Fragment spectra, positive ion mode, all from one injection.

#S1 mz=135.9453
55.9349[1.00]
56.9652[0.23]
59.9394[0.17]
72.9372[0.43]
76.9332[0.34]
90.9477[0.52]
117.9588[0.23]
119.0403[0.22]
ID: Likely inorganic or metal-containing ion. Retention time: 739 s.

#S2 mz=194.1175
58.0657[0.19] = C3H8N+ loss of C8H8O2
71.9523[0.01]
84.9597[0.05]
111.9681[0.02]
129.9783[0.02]
130.9891[0.02]
135.0441[0.59] = C8H7O2+ loss of C3H9N
188.9245[0.02]
189.1671[0.02]
194.1176[1.00] = precursor
ID: Likely formula C11H15NO2 ([M+H]+, ion C11H16NO2+). This scan alone may not settle the call. Retention time: 736 s.
Ranked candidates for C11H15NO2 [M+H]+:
1,3-Benzodioxolylbutanamine, CCC(N)Cc1ccc2c(c1)OCO2: 20%
3-[[ethyl(methyl)amino]methyl]benzoic acid, CCN(C)Cc1cccc(C(=O)O)c1: 4%
not listed: 76%

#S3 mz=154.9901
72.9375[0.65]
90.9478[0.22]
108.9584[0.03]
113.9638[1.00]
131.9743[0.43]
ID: Likely inorganic or metal-containing ion. Retention time: 742 s.

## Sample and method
Source: Mus musculus
MS platform: Q Exactive
Preparation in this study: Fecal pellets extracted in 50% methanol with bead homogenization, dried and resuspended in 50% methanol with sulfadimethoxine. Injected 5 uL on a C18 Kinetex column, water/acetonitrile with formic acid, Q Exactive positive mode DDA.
Run details: strain: C57BL/6N; method: C18 reverse phase, positive mode, Q Exactive; time: day -1; latitude and longitude as deposited: 40.10 N, 107.25 W; setting: normal light:dark cycle; treatment: vehicle (borate-buffered saline); material: feces; social defeat: SHC
Project: ONR Primary - Stool
